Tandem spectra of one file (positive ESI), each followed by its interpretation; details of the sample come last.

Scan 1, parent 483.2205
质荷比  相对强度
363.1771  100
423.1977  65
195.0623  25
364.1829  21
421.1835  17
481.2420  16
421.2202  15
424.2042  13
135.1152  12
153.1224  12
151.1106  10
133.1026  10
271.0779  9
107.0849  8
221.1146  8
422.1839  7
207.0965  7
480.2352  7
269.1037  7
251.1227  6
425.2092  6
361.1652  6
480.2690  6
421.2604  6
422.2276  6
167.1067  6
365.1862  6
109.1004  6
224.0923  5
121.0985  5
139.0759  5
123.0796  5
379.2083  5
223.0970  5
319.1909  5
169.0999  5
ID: C22H36NaO10+; most likely C22H36O10 as [M+Na]+. No structure assigned. RT = 281 s.
Assigned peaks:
424.2042 C20H33NaO8+•
423.1977 C20H32NaO8+ (loss of C2H4O2)
421.2202 C21H34NaO7+ (loss of CH2O3)
379.2083 C19H32NaO6+
363.1771 C18H28NaO6+
361.1652 C20H25O6+
319.1909 C19H27O4+
271.0779 C10H16NaO7+
223.0970 C12H15O4+
221.1146 C11H18NaO3+
195.0623 C8H12NaO4+
169.0999 C13H13+
167.1067 C10H15O2+
139.0759 C8H11O2+
109.1004 C8H13+
107.0849 C8H11+

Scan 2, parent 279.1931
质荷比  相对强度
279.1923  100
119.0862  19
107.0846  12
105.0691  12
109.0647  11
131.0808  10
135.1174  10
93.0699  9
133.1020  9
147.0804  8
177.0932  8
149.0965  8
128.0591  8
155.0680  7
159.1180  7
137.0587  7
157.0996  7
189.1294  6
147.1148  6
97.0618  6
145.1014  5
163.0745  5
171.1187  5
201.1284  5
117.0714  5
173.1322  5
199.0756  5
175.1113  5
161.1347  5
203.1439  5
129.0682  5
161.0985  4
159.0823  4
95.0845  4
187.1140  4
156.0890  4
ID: Best ion formula, uncertain: C15H28NaO3+. RT = 287 s.
Assigned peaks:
279.1923 precursor
173.1322 C13H17+
155.0680 C6H12NaO3+
145.1014 C11H13+
119.0862 C9H11+
109.0647 C7H9O+
107.0846 C8H11+
105.0691 C8H9+
97.0618 C4H10NaO+
95.0845 C7H11+
93.0699 C7H9+

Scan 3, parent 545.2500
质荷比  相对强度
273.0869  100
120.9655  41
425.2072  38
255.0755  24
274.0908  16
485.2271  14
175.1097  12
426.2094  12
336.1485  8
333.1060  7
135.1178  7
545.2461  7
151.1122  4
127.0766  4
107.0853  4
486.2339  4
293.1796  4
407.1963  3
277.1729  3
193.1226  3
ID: Best ion formula, uncertain: C28H37N2O9+. RT = 299 s.
Assigned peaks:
545.2461 precursor
485.2271 C26H33N2O7+ (loss of C2H4O2)
425.2072 C24H29N2O5+
333.1060 C16H17N2O6+
273.0869 C14H13N2O4+
255.0755 C14H11N2O3+

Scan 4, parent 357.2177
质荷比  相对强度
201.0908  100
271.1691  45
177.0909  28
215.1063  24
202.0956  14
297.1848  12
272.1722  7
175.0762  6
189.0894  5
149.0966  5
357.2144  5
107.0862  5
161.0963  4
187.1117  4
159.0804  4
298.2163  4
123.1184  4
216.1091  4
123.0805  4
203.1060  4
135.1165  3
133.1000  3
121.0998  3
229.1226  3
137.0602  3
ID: Tentative formulas, best first: C21H29N2O3+ 0.42. RT = 293 s

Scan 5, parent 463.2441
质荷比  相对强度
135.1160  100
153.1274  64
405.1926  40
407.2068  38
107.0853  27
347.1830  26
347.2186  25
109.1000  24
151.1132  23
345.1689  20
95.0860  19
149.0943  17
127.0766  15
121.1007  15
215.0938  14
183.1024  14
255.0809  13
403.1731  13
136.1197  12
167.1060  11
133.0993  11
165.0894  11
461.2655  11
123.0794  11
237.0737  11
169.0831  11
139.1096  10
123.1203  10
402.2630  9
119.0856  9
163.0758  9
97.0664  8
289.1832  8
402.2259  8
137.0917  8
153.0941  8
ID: Low-mass fragments fit 119.0856 C9H11+, 107.0853 C8H11+, 95.0860 C7H11+. Tentative formulas, best first: C24H35N2O7+ 0.23. RT = 299 s

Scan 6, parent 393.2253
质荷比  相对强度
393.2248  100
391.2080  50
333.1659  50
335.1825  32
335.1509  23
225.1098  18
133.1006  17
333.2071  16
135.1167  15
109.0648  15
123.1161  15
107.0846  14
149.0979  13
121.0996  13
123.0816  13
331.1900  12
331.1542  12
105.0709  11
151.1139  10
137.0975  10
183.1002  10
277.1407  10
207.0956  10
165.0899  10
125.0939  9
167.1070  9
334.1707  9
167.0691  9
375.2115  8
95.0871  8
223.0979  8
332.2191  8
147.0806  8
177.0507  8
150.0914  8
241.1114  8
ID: Best ion formula, uncertain: C20H34NaO6+. RT = 286 s.
Assigned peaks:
393.2248 precursor
375.2115 C20H32NaO5+ (loss of H2O)
335.1825 C17H28NaO5+ (loss of C3H6O)
333.2071 C20H29O4+ (loss of H5NaO2)
333.1659 C17H26NaO5+ (loss of C3H8O)
277.1407 C14H22NaO4+
225.1098 C10H18NaO4+
167.1070 C10H15O2+
167.0691 C9H11O3+
165.0899 C10H13O2+
147.0806 C10H11O+
125.0939 C6H14NaO+
109.0648 C7H9O+
107.0846 C8H11+

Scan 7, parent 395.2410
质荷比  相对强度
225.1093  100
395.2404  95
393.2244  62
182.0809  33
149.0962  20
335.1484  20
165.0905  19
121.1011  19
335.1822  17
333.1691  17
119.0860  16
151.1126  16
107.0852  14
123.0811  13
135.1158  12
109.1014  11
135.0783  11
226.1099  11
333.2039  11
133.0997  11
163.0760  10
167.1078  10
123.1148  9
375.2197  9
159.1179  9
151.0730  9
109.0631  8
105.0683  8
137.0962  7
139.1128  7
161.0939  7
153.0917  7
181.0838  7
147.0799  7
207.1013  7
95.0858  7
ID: Low-mass fragments fit 153.0917 C9H13O2+, 137.0962 C9H13O+, 119.0860 C9H11+, 109.1014 C8H13+, 107.0852 C8H11+, 95.0858 C7H11+. RT = 292 s

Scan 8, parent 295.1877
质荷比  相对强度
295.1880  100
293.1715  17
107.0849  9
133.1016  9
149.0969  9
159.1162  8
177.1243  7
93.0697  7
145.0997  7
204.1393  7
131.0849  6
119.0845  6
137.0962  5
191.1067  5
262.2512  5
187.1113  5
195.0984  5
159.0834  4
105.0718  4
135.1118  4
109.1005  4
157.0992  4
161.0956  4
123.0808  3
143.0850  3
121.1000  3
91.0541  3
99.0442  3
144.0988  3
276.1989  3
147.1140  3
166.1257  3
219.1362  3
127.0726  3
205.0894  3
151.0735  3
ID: Low-mass fragments fit 119.0845 C9H11+, 109.1005 C8H13+, 99.0442 C5H7O2+, 93.0697 C7H9+, 91.0541 C7H7+. Often a marker: 91.0541 (benzyl or tropylium); isomers are possible. RT = 259 s

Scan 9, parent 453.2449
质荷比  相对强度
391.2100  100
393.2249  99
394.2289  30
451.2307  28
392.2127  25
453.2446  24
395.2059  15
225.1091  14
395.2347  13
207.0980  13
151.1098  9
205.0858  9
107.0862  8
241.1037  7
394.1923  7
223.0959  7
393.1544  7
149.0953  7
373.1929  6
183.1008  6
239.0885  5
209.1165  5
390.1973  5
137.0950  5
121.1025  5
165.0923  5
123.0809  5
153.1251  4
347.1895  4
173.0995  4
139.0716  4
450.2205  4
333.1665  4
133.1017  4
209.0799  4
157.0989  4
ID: Precursor loses C2H4O2 to 393.2249. Low-mass fragments fit 107.0862 C8H11+. RT = 286 s

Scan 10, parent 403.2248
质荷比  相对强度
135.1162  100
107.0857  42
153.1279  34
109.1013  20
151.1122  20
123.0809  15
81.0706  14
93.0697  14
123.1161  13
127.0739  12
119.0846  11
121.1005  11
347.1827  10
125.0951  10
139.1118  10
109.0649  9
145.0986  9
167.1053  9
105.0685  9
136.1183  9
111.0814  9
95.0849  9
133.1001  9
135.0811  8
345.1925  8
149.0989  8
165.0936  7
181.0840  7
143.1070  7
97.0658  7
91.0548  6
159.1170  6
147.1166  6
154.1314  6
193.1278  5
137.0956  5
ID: Low-mass fragments fit 159.1170 C12H15+, 147.1166 C11H15+, 143.1070 C8H15O2+, 139.1118 C9H15O+, 135.0811 C9H11O+, 119.0846 C9H11+, 109.1013 C8H13+, 109.0649 C7H9O+, 107.0857 C8H11+, 95.0849 C7H11+, 93.0697 C7H9+, 91.0548 C7H7+, 81.0706 C6H9+. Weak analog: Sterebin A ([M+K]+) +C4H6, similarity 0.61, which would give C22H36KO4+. RT = 298 s

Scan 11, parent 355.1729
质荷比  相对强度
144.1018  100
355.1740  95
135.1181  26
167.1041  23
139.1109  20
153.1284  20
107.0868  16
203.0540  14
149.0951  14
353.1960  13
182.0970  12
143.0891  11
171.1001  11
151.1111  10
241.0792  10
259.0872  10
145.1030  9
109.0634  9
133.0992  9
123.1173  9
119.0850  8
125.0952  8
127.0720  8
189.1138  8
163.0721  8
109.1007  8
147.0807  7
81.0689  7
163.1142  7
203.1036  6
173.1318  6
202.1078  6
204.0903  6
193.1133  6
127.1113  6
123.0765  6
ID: The ion is C16H28NaO7+. Another ion of the same compound would help confirm this. RT = 240 s

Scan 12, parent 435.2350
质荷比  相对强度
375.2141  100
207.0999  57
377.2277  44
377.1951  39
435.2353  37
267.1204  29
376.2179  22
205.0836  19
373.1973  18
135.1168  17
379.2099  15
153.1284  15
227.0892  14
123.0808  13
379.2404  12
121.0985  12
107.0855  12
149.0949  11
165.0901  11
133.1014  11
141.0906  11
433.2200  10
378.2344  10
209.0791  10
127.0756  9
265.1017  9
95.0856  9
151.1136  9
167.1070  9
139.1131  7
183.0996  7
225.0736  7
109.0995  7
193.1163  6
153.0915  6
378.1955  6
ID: C22H36NaO7+; most likely C22H36O7 as [M+Na]+. No structure assigned. RT = 297 s.
Assigned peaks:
435.2353 precursor
377.2277 C20H34NaO5+ (loss of C2H2O2)
375.2141 C20H32NaO5+ (loss of C2H4O2)
373.1973 C20H30NaO5+ (loss of C2H6O2)
267.1204 C12H20NaO5+
227.0892 C9H16NaO5+
225.0736 C9H14NaO5+
209.0791 C9H14NaO4+
207.0999 C10H16NaO3+
205.0836 C10H14NaO3+
183.0996 C8H16NaO3+
167.1070 C10H15O2+
165.0901 C10H13O2+
153.0915 C9H13O2+
141.0906 C8H13O2+
127.0756 C7H11O2+
107.0855 C8H11+
95.0856 C7H11+

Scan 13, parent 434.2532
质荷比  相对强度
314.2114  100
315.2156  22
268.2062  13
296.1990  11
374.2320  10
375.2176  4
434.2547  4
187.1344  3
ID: Best ion formula, uncertain: C24H36NO6+. RT = 275 s.
Assigned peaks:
434.2547 precursor
374.2320 C22H32NO4+ (loss of C2H4O2)
314.2114 C20H28NO2+
296.1990 C20H26NO+
268.2062 C19H26N+

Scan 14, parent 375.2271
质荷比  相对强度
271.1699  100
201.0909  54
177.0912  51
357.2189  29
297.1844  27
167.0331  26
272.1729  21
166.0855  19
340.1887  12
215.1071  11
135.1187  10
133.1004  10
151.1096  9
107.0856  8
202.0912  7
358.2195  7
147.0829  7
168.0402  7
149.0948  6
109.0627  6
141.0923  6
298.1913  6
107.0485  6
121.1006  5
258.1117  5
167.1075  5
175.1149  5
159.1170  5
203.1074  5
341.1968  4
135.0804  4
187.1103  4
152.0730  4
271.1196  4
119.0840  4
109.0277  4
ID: Best ion formula, uncertain: C21H31N2O4+. RT = 251 s.
Assigned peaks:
357.2189 C21H29N2O3+ (loss of H2O)
340.1887 C21H26NO3+ (loss of H2O + NH3)
297.1844 C20H25O2+ (loss of CH6N2O2)
271.1699 C18H23O2+
258.1117 C15H16NO3+
215.1071 C14H15O2+
203.1074 C13H15O2+
201.0909 C13H13O2+
177.0912 C11H13O2+
167.0331 C8H7O4+
166.0855 C9H12NO2+
159.1170 C12H15+
135.0804 C9H11O+
107.0856 C8H11+
107.0485 C7H7O+
Ranked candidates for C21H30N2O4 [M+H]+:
CC(NC(=O)CC1CCC(NC(=O)C2CCC2)C(CO)O1)c1ccccc1 (0.19)
something else (0.81)

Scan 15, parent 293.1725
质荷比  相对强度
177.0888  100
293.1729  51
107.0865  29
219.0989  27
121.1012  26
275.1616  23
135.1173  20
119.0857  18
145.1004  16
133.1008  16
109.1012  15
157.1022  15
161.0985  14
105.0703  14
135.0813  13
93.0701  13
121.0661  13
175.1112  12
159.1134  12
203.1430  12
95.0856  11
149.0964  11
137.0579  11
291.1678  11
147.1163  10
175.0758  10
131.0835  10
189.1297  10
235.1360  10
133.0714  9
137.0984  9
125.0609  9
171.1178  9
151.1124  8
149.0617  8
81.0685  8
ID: C15H26NaO4+; most likely C15H26O4 as [M+Na]+. No structure assigned. RT = 295 s.
Assigned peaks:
275.1616 C15H24NaO3+ (loss of H2O)
219.0989 C11H16NaO3+ (loss of C4H10O)
203.1430 C14H19O+ (loss of CH7NaO3)
177.0888 C9H14NaO2+
175.1112 C12H15O+
147.1163 C11H15+
145.1004 C11H13+
137.0579 C6H10NaO2+
119.0857 C9H11+
109.1012 C8H13+
105.0703 C8H9+
95.0856 C7H11+
93.0701 C7H9+

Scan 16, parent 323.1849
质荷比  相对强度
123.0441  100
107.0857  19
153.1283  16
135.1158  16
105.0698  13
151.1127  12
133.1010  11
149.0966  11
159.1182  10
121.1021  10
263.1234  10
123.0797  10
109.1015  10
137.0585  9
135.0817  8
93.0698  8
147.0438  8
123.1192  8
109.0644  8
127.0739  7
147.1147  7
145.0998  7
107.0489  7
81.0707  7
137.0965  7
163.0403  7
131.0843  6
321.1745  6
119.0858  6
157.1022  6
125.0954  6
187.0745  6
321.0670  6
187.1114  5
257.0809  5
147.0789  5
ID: Best ion formula, uncertain: C18H27O5+. RT = 285 s.
Assigned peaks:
187.1114 C13H15O+
147.0438 C9H7O2+
137.0965 C9H13O+
125.0954 C8H13O+
123.0441 C7H7O2+
119.0858 C9H11+
109.1015 C8H13+
109.0644 C7H9O+
107.0857 C8H11+
107.0489 C7H7O+
105.0698 C8H9+
93.0698 C7H9+
81.0707 C6H9+

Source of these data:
Source given for the study: food metagenome
Mass spectrometer: maXis
Material: food and beverage
Extract: ethanol
Method: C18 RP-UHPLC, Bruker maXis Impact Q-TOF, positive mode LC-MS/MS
Study: Global Foodomics dataset 3500
Keywords: food
